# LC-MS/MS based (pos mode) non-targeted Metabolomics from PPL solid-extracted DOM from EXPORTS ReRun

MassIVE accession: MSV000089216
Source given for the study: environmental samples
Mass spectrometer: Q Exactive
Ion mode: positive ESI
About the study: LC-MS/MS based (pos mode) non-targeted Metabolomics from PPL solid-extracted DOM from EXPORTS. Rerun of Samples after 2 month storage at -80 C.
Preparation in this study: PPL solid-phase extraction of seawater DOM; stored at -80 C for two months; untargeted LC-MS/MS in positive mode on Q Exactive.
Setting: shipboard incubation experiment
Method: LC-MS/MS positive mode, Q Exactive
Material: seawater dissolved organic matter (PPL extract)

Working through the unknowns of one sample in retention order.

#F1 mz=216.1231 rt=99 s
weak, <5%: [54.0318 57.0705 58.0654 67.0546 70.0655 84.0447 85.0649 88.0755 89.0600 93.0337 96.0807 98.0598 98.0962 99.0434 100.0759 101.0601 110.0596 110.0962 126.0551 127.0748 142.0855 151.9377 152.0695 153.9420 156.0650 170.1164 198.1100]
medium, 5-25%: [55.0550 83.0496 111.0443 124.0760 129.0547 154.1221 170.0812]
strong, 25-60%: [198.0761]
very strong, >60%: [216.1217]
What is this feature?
Mass differences fit C2H6O to 170.0812. Low-mass fragments fit 170.0812 C8H12NO3+, 129.0547 C6H9O3+, 126.0551 C6H8NO2+, 124.0760 C7H10NO+, 111.0443 C6H7O2+, 110.0962 C7H12N+, 101.0601 C5H9O2+, 100.0759 C5H10NO+, 98.0962 C6H12N+, 98.0598 C5H8NO+, 96.0807 C6H10N+, 89.0600 C4H9O2+, 88.0755 C4H10NO+, 85.0649 C5H9O+, 84.0447 C4H6NO+, 83.0496 C5H7O+, 70.0655 C4H8N+, 67.0546 C5H7+, 58.0654 C3H8N+, 57.0705 C4H9+.

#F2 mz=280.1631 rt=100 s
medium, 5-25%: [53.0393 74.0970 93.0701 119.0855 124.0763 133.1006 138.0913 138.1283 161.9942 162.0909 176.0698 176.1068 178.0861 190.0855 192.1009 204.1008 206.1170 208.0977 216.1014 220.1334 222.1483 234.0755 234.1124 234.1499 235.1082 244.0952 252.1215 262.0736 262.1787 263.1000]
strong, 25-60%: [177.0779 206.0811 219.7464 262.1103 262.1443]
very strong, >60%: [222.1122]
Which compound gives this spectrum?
Low-mass fragments fit 138.1283 C9H16N+, 138.0913 C8H12NO+, 124.0763 C7H10NO+, 93.0701 C7H9+, 74.0970 C4H12N+.

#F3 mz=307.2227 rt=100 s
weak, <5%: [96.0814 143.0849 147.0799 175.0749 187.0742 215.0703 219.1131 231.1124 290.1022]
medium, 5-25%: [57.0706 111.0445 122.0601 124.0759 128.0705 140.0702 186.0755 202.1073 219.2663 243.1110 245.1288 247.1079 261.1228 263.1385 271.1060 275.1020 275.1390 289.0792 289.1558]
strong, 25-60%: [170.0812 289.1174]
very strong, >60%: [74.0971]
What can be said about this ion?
Low-mass fragments fit 74.0971 C4H12N+.

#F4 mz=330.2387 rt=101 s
weak, <5%: [100.0759 [C5H10NO+]]
medium, 5-25%: [57.0704 [C4H9+] 95.0494 [C6H7O+] 100.1122 [C6H14N+] 111.0440 [C6H7O2+] 112.0759 [C6H10NO+] 128.0709 [C6H10NO2+] 140.0704 [C7H10NO2+ loss of C9H22N2O2] 194.1167 212.1272 222.1122]
strong, 25-60%: [257.1496 [C12H21N2O4+ loss of C4H11N]]
very strong, >60%: [74.0970 [C4H12N+] 240.1229]
What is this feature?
Composition C16H32N3O4+; not identified further. A better scan would help confirm this. Estimated probability 0.92.

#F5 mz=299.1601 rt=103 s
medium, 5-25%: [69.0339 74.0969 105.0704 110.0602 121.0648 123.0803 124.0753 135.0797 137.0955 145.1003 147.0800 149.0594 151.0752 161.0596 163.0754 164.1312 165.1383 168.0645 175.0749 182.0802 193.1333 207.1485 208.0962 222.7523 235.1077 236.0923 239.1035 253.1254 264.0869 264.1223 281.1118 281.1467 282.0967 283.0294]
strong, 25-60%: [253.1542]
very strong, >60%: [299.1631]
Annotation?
Mass differences fit CH2O2 to 253.1542, C3H9NO2 to 208.0962. Low-mass fragments fit 123.0803 C8H11O+, 121.0648 C8H9O+, 110.0602 C6H8NO+, 105.0704 C8H9+, 74.0969 C4H12N+, 69.0339 C4H5O+.

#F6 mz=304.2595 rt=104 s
weak, <5%: [87.0811 [C5H11O+] 100.0762 [C5H10NO+] 104.1074 [C5H14NO+]]
medium, 5-25%: [57.0706 [C4H9+] 69.0706 [C5H9+] 111.0442 [C6H7O2+ loss of C9H27N3O] 128.0708 [C6H10NO2+ loss of C9H24N2O] 168.1383 186.1488 [C10H20NO2+ loss of C5H14N2O]]
strong, 25-60%: [86.0970 [C5H12N+] 196.1333 231.1703 [C11H23N2O3+ loss of C4H11N]]
very strong, >60%: [74.0970 [C4H12N+] 214.1438]
Best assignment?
Tentative composition C15H34N3O3+. A better scan would help confirm this. Estimated probability 0.84.

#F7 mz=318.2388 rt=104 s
weak, <5%: [210.1127 220.0073]
medium, 5-25%: [128.0710 [C6H10NO2+ loss of C9H22N2O2] 192.1012 228.1230 245.1494 [C11H21N2O4+ loss of C4H11N]]
strong, 25-60%: [74.0970 [C4H12N+]]
very strong, >60%: [100.0761 [C5H10NO+]]
What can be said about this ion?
C15H32N3O4+; most likely C15H28N2O4 as [M+NH4]+. No structure assigned. A better scan would help confirm this. Estimated probability 0.81.

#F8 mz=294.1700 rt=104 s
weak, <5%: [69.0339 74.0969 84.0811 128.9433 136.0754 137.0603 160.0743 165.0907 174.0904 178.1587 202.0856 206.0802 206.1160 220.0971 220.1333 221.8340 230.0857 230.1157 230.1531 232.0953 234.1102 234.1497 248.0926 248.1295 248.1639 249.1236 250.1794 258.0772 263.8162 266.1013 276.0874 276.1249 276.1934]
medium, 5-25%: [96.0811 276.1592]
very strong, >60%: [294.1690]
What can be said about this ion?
Mass differences fit H2O to 276.1592, C2H6O to 248.1295, C2H4O2 to 234.1497. Low-mass fragments fit 137.0603 C8H9O2+, 96.0811 C6H10N+, 84.0811 C5H10N+, 74.0969 C4H12N+, 69.0339 C4H5O+. Possible markers: 84.0811 (lysine or pipecolate immonium).

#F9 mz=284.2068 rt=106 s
weak, <5%: [110.0601 164.0713 192.1020 196.0961 224.0919]
medium, 5-25%: [74.0970 177.1117 182.1540 [C11H20NO+ loss of CH10O5] 219.2315 220.0974 223.1226 238.1083 240.1501 266.1027]
strong, 25-60%: [133.0862 [C6H13O3+ loss of C6H17NO3] 239.1489 [C10H23O6+ loss of C2H7N]]
very strong, >60%: [89.0602 [C4H9O2+ loss of C8H21NO4]]
What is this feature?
C12H30NO6+; most likely C12H26O6 as [M+NH4]+. No structure assigned. Estimated probability 0.80.

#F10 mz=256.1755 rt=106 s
weak, <5%: [112.1123 121.1015 [C9H13+ loss of CH13NO6] 128.0708 164.1059 166.0865 196.0606 206.0805 210.1479]
medium, 5-25%: [74.0969 98.0600 102.0550 109.0649 [C7H9O+ loss of C3H17NO5] 111.0447 [C6H7O2+ loss of C4H19NO4] 112.0757 150.0916 151.0965 [C6H15O4+ loss of C4H11NO2] 152.0700 168.0659 178.0858 182.0810 192.0656 196.1334 220.0249 221.0932 238.0342 238.0712 238.1144 238.1440 238.1797 239.1488 [C10H23O6+ loss of NH3]]
strong, 25-60%: [133.0860 [C6H13O3+ loss of C4H13NO3]]
very strong, >60%: [89.0602 [C4H9O2+ loss of C6H17NO4]]
Which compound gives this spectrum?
[M+NH4]+ of C10H22O6; best candidate, uncertain: pentaethylene glycol, OCCOCCOCCOCCOCCO. Class: Organooxygen compounds. Estimated probability 0.56.
Candidates for C10H22O6 [M+NH4]+, with the chance of each: pentaethylene glycol, OCCOCCOCCOCCOCCO: 56%; none of these: 44%

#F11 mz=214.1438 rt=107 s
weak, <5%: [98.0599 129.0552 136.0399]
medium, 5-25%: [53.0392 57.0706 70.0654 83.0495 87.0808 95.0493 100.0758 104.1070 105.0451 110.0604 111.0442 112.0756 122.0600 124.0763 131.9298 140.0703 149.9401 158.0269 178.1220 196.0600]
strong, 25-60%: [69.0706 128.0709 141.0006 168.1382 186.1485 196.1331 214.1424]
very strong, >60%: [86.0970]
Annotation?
Mass differences fit H2O to 196.1331, CO to 186.1485, CH2O2 to 168.1382. Low-mass fragments fit 128.0709 C6H10NO2+, 124.0763 C7H10NO+, 112.0756 C6H10NO+, 111.0442 C6H7O2+, 110.0604 C6H8NO+, 104.1070 C5H14NO+, 100.0758 C5H10NO+, 95.0493 C6H7O+, 87.0808 C5H11O+, 86.0970 C5H12N+, 83.0495 C5H7O+, 70.0654 C4H8N+, 53.0392 C4H5+. Possible markers: 86.0970 (leucine or isoleucine immonium).

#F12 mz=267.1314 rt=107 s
weak, <5%: [93.0700 [C7H9+ loss of C4H11N2NaO4] 105.0700 [C8H9+ loss of C3H11N2NaO4] 107.0858 [C8H11+ loss of C3H9N2NaO4] 109.0652 [C7H9O+ loss of C4H11N2NaO3] 110.0598 [C6H8NO+ loss of C5H12NNaO3] 117.9903 119.0856 [C9H11+ loss of C2H9N2NaO4] 123.0805 [C8H11O+ loss of C3H9N2NaO3] 124.0758 [C7H10NO+ loss of C4H10NNaO3] 133.0647 [C9H9O+ loss of C2H11N2NaO3] 135.0805 [C9H11O+ loss of C2H9N2NaO3] 136.0011 [C4H3NNaO3+ loss of C7H17NO] 136.0751 [C8H10NO+ loss of C3H10NNaO3] 147.0804 [C10H11O+ loss of CH9N2NaO3] 161.0957 163.0745 166.0851 [C7H13NNaO2+ loss of C4H7NO2] 175.0751 [C11H11O2+ loss of H9N2NaO2] 177.0544 190.1219 203.0688 204.1022 207.0627 [C9H12NaO4+ loss of C2H8N2] 207.1132 [C11H15N2O2+ loss of H5NaO2] 222.1118 224.9919 235.1089 235.1435 249.1577 250.0718 250.1070]
medium, 5-25%: [153.1003 [C6H14N2NaO+ loss of C5H6O3] 221.1286 249.0861 249.1231]
very strong, >60%: [267.1323 [C11H20N2NaO4+ precursor]]
Which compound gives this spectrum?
Tentative composition C11H20N2NaO4+. A better scan would help confirm this. Estimated probability 0.69.

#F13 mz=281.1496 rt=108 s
weak, <5%: [69.0342 [C4H5O+] 105.0697 [C8H9+ loss of C6H12N2O4] 107.0858 [C8H11+ loss of C6H10N2O4] 110.0600 [C6H8NO+ loss of C8H13NO3] 117.0692 119.0855 [C9H11+ loss of C5H10N2O4] 121.0646 [C8H9O+ loss of C6H12N2O3] 124.0753 [C7H10NO+ loss of C7H11NO3] 133.0645 [C9H9O+ loss of C5H12N2O3] 150.0909 [C9H12NO+ loss of C5H9NO3] 152.0708 [C8H10NO2+ loss of C6H11NO2] 161.0956 [C11H13O+ loss of C3H8N2O3] 178.0858 [C10H12NO2+ loss of C4H9NO2] 189.0534 189.0904 190.0856 192.1015 [C11H14NO2+ loss of C3H7NO2] 205.0979 [C11H13N2O2+ loss of C3H8O2] 218.0804 220.0967 [C12H14NO3+ loss of C2H7NO] 235.1433 236.0908 237.1214 245.1274 249.0908 264.0849 266.9987]
medium, 5-25%: [165.1032 [C9H13N2O+ loss of C5H8O3] 175.0752 [C11H11O2+ loss of C3H10N2O2] 218.9719 235.1075 [C12H15N2O3+ loss of C2H6O] 249.1235 [C13H17N2O3+ loss of CH4O] 263.1031 263.1389 [C14H19N2O3+ loss of H2O]]
strong, 25-60%: [147.0917 [C9H11N2+ loss of C5H10O4]]
very strong, >60%: [281.1494 [C14H21N2O4+ precursor]]
Best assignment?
Tentative composition C14H21N2O4+. Estimated probability 0.54.

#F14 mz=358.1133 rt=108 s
medium, 5-25%: [57.0704 [C4H9+] 58.0748 59.0498 [C3H7O+] 60.9512 87.0444 [C4H7O2+] 95.0494 [C6H7O+] 97.0287 [C5H5O2+] 98.0601 [C5H8NO+] 112.0756 [C6H10NO+] 114.0911 [C6H12NO+] 119.0855 [C9H11+] 157.1004 162.0913 [C10H12NO+ loss of C5H8O8] 163.0750 [C10H11O2+ loss of C5H9NO7] 165.0901 170.0808 [C8H12NO3+ loss of C7H8O6] 171.8301 177.0918 [C11H13O2+ loss of C4H7NO7] 182.1536 190.0860 [C11H12NO2+ loss of C4H8O7] 205.9355 220.0646 224.2427 248.0915 [C13H14NO4+ loss of C2H6O5] 256.1892 272.2195 276.0862 277.1047 294.0978 [C14H16NO6+ loss of CH2O2 + H2O] 312.1062 322.0911 323.0742 340.0984 340.1747]
very strong, >60%: [74.0971 [C4H12N+]]
Annotation?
Tentative composition C15H20NO9+. A better scan would help confirm this. Estimated probability 0.88.

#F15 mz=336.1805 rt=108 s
weak, <5%: [59.0499 [C3H7O+] 60.0450 [C2H6NO+] 95.0497 [C6H7O+] 98.0607 [C5H8NO+] 110.0608 [C6H8NO+] 124.0761 [C7H10NO+] 126.0554 [C6H8NO2+] 128.0708 [C6H10NO2+] 135.0440 [C8H7O2+] 136.0393 [C7H6NO2+] 152.0707 [C8H10NO2+ loss of C10H16O3] 153.0550 [C8H9O3+ loss of C10H17NO2] 157.1021 [C12H13+ loss of C6H13NO5] 164.1443 [C11H18N+ loss of C7H8O5] 168.0657 [C8H10NO3+ loss of C10H16O2] 176.0712 [C10H10NO2+ loss of C8H16O3] 187.0759 [C12H11O2+ loss of C6H15NO3] 194.0814 [C10H12NO3+ loss of C8H14O2] 195.0654 [C10H11O4+ loss of C8H15NO] 196.0603 [C9H10NO4+ loss of C9H16O] 208.1336 [C12H18NO2+ loss of C6H8O3] 218.0807 218.1184 [C13H16NO2+ loss of C5H10O3] 230.1207 244.0954 290.0662 290.1063 290.1449 291.1357 318.0998 318.1375 318.1723 319.1276]
medium, 5-25%: [74.0971 [C4H12N+] 134.0601 [C8H8NO+]]
very strong, >60%: [336.1813 [C18H26NO5+ precursor]]
What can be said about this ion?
C18H26NO5+; most likely C18H25NO5 as [M+H]+. No structure assigned. A better scan would help confirm this. Estimated probability 0.70.

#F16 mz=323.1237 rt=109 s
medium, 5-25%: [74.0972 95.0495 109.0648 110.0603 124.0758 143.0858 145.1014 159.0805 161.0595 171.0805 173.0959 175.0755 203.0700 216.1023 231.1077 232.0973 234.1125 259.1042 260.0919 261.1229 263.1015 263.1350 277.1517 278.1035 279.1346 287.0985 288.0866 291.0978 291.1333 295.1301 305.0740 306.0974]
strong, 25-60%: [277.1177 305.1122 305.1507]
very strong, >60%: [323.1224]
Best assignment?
Mass differences fit NH3 to 306.0974, CH4O to 291.0978, CO2 to 279.1346, CH3NO to 278.1035. Low-mass fragments fit 145.1014 C11H13+, 143.0858 C11H11+, 124.0758 C7H10NO+, 110.0603 C6H8NO+, 109.0648 C7H9O+, 95.0495 C6H7O+.
